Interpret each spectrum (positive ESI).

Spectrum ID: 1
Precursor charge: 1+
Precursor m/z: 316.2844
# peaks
[55.0544,702] = C4H7+
[57.0700,1096] = C4H9+
[60.0810,1744]
[69.0699,2011] = C5H9+
[71.0855,607] = C5H11+
[79.0541,526] = C6H7+
[81.0699,1890] = C6H9+
[83.0855,1558] = C6H11+
[85.0650,458] = C5H9O+
[95.0855,1129] = C7H11+
[97.1011,1607] = C7H13+
[102.0913,3051]
[107.0854,697] = C8H11+
[109.1011,931] = C8H13+
[111.1169,750] = C8H15+
[116.0706,2477]
[119.0856,545] = C9H11+
[121.1014,553] = C9H13+
[123.1164,1002] = C9H15+
[133.1012,445] = C10H13+
[134.0813,527]
[137.1322,550] = C10H17+
[147.1169,887] = C11H15+
[149.1325,748] = C11H17+
[172.0834,479]
[179.1434,521]
[187.1120,5440]
[188.1152,10000]
[200.1152,831]
[211.1468,456]
[214.1305,890]
[245.2259,1266] = C18H29+
[253.1944,644]
[263.2366,1763] = C18H31O+
[270.1933,963]
[303.2918,972]
END
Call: Composition C18H38NO3+; not identified further. Confidence 0.99. tR 8.2 min.

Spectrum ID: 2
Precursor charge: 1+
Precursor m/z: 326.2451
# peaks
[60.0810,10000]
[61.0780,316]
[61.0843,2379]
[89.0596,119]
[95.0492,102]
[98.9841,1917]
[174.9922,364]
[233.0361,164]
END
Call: By mass alone: 60.0810 C3H10N+. Tentative formulas, best first: C15H37NO4P+, score 0.47. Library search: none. tR 8.1 min.

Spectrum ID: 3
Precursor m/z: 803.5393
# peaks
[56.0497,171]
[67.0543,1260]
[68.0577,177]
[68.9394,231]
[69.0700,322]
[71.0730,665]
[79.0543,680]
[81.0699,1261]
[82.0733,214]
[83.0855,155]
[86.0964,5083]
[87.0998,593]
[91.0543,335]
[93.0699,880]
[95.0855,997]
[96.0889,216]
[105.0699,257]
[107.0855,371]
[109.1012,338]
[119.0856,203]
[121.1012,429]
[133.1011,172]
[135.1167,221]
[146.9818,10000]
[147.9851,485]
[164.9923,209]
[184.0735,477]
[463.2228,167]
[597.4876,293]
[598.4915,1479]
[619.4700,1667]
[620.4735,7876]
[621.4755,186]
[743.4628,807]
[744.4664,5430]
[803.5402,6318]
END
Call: Probably PC 36:5, C44H78NO8P, as [M+Na]+. The selected precursor is its M+1 isotope peak. Confidence 0.83. tR 8.2 min.

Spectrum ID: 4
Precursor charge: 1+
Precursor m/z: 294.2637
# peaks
[57.0701,3020] = C4H9+
[59.0494,180]
[69.0700,219]
[71.0856,3650] = C5H11+
[73.0285,228]
[73.0649,178]
[83.0855,108]
[85.1012,2374] = C6H13+
[89.0597,10000]
[99.1169,155]
[101.0598,137]
[107.0702,621] = C4H11O3+
[121.0859,116]
[127.1482,289]
[133.0860,3142]
[151.0965,8735] = C6H15O4+
[171.1380,9199]
[171.1741,253]
[215.2006,431] = C13H27O2+
[221.1168,134]
[277.2013,124]
[277.2371,4360] = C15H33O4+
END
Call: Tentatively 2-[2-(2-nonoxyethoxy)ethoxy]ethanol, CCCCCCCCCOCCOCCOCCO or a related isomer (C15H32O4, [M+NH4]+). Confidence 0.50. tR 8.2 min.
Ranked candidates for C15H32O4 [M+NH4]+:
- 0.41 2-[2-(2-nonoxyethoxy)ethoxy]ethanol, CCCCCCCCCOCCOCCOCCO
- 0.04 2-[2-[2-(3-methyloctoxy)ethoxy]ethoxy]ethanol, CCCCCC(C)CCOCCOCCOCCO
- 0.03 2-[2-[2-(7-methyloctoxy)ethoxy]ethoxy]ethanol, CC(C)CCCCCCOCCOCCOCCO
- 0.52 none of these

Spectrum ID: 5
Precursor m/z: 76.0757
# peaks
[58.0654,10000] = C3H8N+
[59.0731,9468]
[76.0757,5786] = precursor
END
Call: Tentatively Trimethylamine N-oxide, C[N+](C)(C)[O-] (C3H9NO, [M+H]+). Likely class: Organonitrogen compounds. Confidence 0.55. tR 8.3 min.
Ranked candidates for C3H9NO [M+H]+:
- 0.55 Trimethylamine N-oxide, C[N+](C)(C)[O-]
- 0.45 none of these

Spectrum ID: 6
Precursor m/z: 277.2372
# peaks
[57.0701,2837] = C4H9+
[69.0699,272]
[71.0856,4055] = C5H11+
[73.0284,191]
[73.0648,191]
[79.0541,130]
[81.0698,152]
[83.0854,174]
[85.1012,2227] = C6H13+
[89.0597,10000]
[93.0699,214]
[95.0855,138]
[107.0703,551] = C4H11O3+
[107.0855,170]
[109.1011,120]
[121.0858,140]
[121.1013,181]
[127.1482,112]
[133.0860,1887]
[135.1168,200]
[151.0965,3220] = C6H15O4+
[171.1380,5005]
[171.1741,131]
[259.2054,145]
[277.2368,224] = precursor
END
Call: Tentatively 2-[2-(2-nonoxyethoxy)ethoxy]ethanol, CCCCCCCCCOCCOCCOCCO (C15H32O4, [M+H]+). Likely class: Organooxygen compounds. Confidence 0.62. tR 8.2 min.
Ranked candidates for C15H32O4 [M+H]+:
- 0.62 2-[2-(2-nonoxyethoxy)ethoxy]ethanol, CCCCCCCCCOCCOCCOCCO
- 0.38 none of these

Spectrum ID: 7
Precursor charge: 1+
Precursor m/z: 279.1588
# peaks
[57.0701,1665] = C4H9+
[58.0734,641]
[121.0284,123]
[149.0234,10000] = C8H5O3+
[150.0267,9702]
[163.0389,237]
[164.0423,208]
[167.0338,192]
[168.0372,205]
[181.0495,271]
[182.0530,322]
[206.0893,206]
END
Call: Ion C16H23O4+, likely [M+H]+ of C16H22O4; structure open. Likely class: Benzene and substituted derivatives. Confidence 0.84. tR 8.1 min.
Ranked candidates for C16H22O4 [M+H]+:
- 0.23 Diisobutyl phthalate, CC(C)COC(=O)c1ccccc1C(=O)OCC(C)C
- 0.08 Dibutyl phthalate, CCCCOC(=O)c1ccccc1C(=O)OCCCC
- 0.07 Octyl hydrogen phthalate, CCCCCCCCOC(=O)c1ccccc1C(=O)O
- 0.62 none of these

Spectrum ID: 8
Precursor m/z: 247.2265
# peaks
[53.0024,157]
[55.0544,250]
[57.0701,7207] = C4H9+
[59.0494,2142] = C3H7O+
[69.0700,496] = C5H9+
[71.0856,7207] = C5H11+
[81.0698,372]
[83.0855,249]
[85.1012,5532] = C6H13+
[89.0597,10000]
[93.0699,397]
[95.0857,724] = C7H11+
[97.0651,278]
[99.1170,391]
[107.0496,179]
[107.0703,8569] = C4H11O3+
[109.1012,510] = C8H13+
[115.0754,327]
[119.0856,397]
[121.1012,530] = C9H13+
[132.0616,156]
[133.1011,315]
[135.1167,378]
[145.1012,235]
[149.1324,284]
[159.1173,351]
[163.1479,242]
[173.1325,207]
[177.1638,225]
[178.9457,317]
[189.1638,262]
[213.9025,169]
[215.0912,164]
[229.1588,396]
[229.1952,569]
[247.2262,329] = precursor
END
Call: Tentatively 2-(2-decoxyethoxy)ethanol, CCCCCCCCCCOCCOCCO or a related isomer (C14H30O3, [M+H]+). Likely class: Organooxygen compounds. Confidence 0.68. tR 8.3 min.
Ranked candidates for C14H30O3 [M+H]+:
- 0.68 2-(2-decoxyethoxy)ethanol, CCCCCCCCCCOCCOCCO
- 0.32 none of these

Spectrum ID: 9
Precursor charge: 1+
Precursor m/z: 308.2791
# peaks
[57.0701,2583] = C4H9+
[58.0734,934]
[59.0494,2269] = C3H7O+
[69.0699,739] = C5H9+
[71.0855,2773] = C5H11+
[72.0888,989]
[81.0701,520] = C6H9+
[83.0854,362]
[85.0283,556] = C4H5O2+
[85.1012,2285] = C6H13+
[86.1045,1260]
[89.0597,10000]
[90.0631,3442]
[95.0854,793] = C7H11+
[107.0700,688] = C4H11O3+
[107.0853,502] = C8H11+
[109.1009,610] = C8H13+
[111.1169,313]
[115.0388,509]
[117.0909,677] = C6H13O2+
[121.1007,321]
[123.0238,391]
[123.1165,533] = C9H15+
[133.0859,2500]
[134.0892,1447]
[151.0965,6689] = C6H15O4+
[152.0998,4629]
[175.1117,425]
[221.1172,692]
[230.2197,453]
[253.1264,312]
[277.1768,406]
[277.2148,377]
[291.2313,461]
[292.2560,5532]
[303.2802,367]
END
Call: Tentatively 2-[2-(2-decoxyethoxy)ethoxy]ethanol, CCCCCCCCCCOCCOCCOCCO or a related isomer (C16H34O4, [M+NH4]+). Likely class: Organooxygen compounds. Confidence 0.54. tR 8.3 min.
Ranked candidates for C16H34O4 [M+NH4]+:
- 0.54 2-[2-(2-decoxyethoxy)ethoxy]ethanol, CCCCCCCCCCOCCOCCOCCO
- 0.03 2-[2-[2-(8-methylnonoxy)ethoxy]ethoxy]ethanol, CC(C)CCCCCCCOCCOCCOCCO
- 0.43 none of these

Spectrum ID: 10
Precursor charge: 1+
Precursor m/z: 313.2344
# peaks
[55.0545,345] = C4H7+
[57.0701,1000] = C4H9+
[67.0543,568] = C5H7+
[69.0700,958] = C5H9+
[71.0491,308] = C4H7O+
[71.0856,347] = C5H11+
[81.0699,1213] = C6H9+
[83.0855,1198] = C6H11+
[91.0542,155] = C7H7+
[93.0699,195] = C7H9+
[95.0855,1460] = C7H11+
[97.1012,1188] = C7H13+
[107.0856,191] = C8H11+
[109.1012,936] = C8H13+
[111.1168,562] = C8H15+
[121.1012,312] = C9H13+
[123.1168,603] = C9H15+
[125.1324,215] = C9H17+
[127.1118,412] = C8H15O+
[133.1012,196] = C10H13+
[135.1167,230] = C10H15+
[137.1326,241] = C10H17+
[147.1169,269] = C11H15+
[149.1323,220] = C11H17+
[161.1324,195] = C12H17+
[163.1481,261] = C12H19+
[165.1274,155] = C11H17O+
[175.1482,155] = C13H19+
[235.2417,165]
[245.2260,409]
[253.2523,300]
[263.2369,660]
[281.2473,333]
[299.0617,218]
[299.2578,1725]
[313.2346,10000] = precursor
END
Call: Composition C16H34NaO4+; not identified further. Likely class: Organooxygen compounds. Another ion of the same compound would help confirm this. Confidence 0.98. tR 8.3 min.

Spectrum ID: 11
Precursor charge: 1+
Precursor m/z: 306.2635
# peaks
[55.0545,1121] = C4H7+
[56.0578,388]
[57.0701,164]
[59.0494,618] = C3H7O+
[67.0544,336]
[69.0699,115]
[73.0648,10000] = C4H9O+
[74.0682,3018]
[81.0699,500] = C6H9+
[95.0855,433] = C7H11+
[105.0336,123]
[107.0856,123]
[109.1011,304]
[121.0285,196]
[123.1170,173]
[137.1325,166]
[145.1224,951] = C8H17O2+
[146.1256,977]
[289.2161,174]
[290.2416,252]
END
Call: Best ion formula, uncertain: C16H36NO4+. Confidence 0.66. tR 8.3 min.
Ranked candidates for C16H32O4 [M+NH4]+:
- 0.18 1,6,11,16-tetraoxacycloicosane, C1CCOCCCCOCCCCOCCCCOC1
- 0.82 none of these

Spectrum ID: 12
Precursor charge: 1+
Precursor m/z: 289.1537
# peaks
[57.0700,255] = C4H9+
[62.9818,110]
[67.0543,106]
[69.0698,104]
[71.0854,81]
[81.0698,200] = C6H9+
[85.0647,116]
[93.0699,119] = C7H9+
[95.0855,274] = C7H11+
[97.1012,113]
[106.0862,107]
[109.1011,209] = C8H13+
[111.0804,100]
[121.1010,106]
[123.1170,87]
[133.0650,111]
[133.1013,154] = C10H13+
[135.1171,81]
[145.1011,95]
[147.1169,85]
[157.1015,83]
[159.1167,89]
[171.1166,93]
[173.0962,87]
[177.0289,880] = C4H11NaO4P+
[189.0910,92]
[197.1328,89]
[227.2199,284]
[229.1588,101]
[233.0912,2920] = C8H19NaO4P+
[243.1746,345]
[251.1019,117]
[253.1586,101]
[271.1689,645]
[271.2056,288]
[289.1537,10000] = precursor
END
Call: Ion C12H27NaO4P+, likely [M+Na]+ of C12H27O4P; structure open. Confidence 0.85. tR 8.1 min.
Ranked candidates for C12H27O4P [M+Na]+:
- 0.22 Tributyl phosphate, CCCCOP(=O)(OCCCC)OCCCC
- 0.10 Triisobutyl phosphate, CC(C)COP(=O)(OCC(C)C)OCC(C)C
- 0.68 none of these

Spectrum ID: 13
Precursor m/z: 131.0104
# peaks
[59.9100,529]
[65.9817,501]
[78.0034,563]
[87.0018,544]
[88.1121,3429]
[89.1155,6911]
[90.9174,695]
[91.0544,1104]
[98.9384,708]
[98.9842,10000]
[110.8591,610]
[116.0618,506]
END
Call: Precursor loses CH4O to 98.9842. No formula scored well. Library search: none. tR 8.1 min.

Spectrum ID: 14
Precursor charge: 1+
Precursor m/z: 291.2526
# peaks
[57.0701,2542] = C4H9+
[71.0856,2776] = C5H11+
[73.0648,168]
[83.0855,243]
[85.1012,2810] = C6H13+
[89.0597,10000]
[99.1168,249]
[107.0703,701] = C4H11O3+
[121.0860,158]
[133.0860,1956]
[141.1637,114]
[151.0965,3452] = C6H15O4+
[291.2523,217] = precursor
END
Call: Tentatively 2-[2-(2-decoxyethoxy)ethoxy]ethanol, CCCCCCCCCCOCCOCCOCCO or a related isomer (C16H34O4, [M+H]+). Confidence 0.54. tR 8.3 min.
Ranked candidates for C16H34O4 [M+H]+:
- 0.54 2-[2-(2-decoxyethoxy)ethoxy]ethanol, CCCCCCCCCCOCCOCCOCCO
- 0.04 2-[2-(2-decan-2-yloxyethoxy)ethoxy]ethanol, CCCCCCCCC(C)OCCOCCOCCO
- 0.42 none of these

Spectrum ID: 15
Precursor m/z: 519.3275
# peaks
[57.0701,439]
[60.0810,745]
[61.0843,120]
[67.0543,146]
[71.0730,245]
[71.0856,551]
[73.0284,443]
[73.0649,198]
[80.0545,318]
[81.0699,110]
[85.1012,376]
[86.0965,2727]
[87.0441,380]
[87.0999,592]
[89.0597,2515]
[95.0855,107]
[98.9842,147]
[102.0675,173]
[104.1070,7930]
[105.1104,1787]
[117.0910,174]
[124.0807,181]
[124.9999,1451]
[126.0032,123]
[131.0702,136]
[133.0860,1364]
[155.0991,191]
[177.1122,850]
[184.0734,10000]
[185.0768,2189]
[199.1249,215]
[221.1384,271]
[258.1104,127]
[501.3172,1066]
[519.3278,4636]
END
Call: Precursor loses H2O to 501.3172. By mass alone: 133.0860 C6H13O3+, 104.1070 C5H14NO+, 89.0597 C4H9O2+, 86.0965 C5H12N+, 71.0856 C5H11+, 60.0810 C3H10N+. No formula scored well. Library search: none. tR 8.2 min.

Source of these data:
Mass spectrometer: Q Exactive HF
Method: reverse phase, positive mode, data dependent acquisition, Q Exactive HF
Run type: pooled QC
Data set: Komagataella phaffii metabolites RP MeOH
Keywords: yeast, RP, metabolites
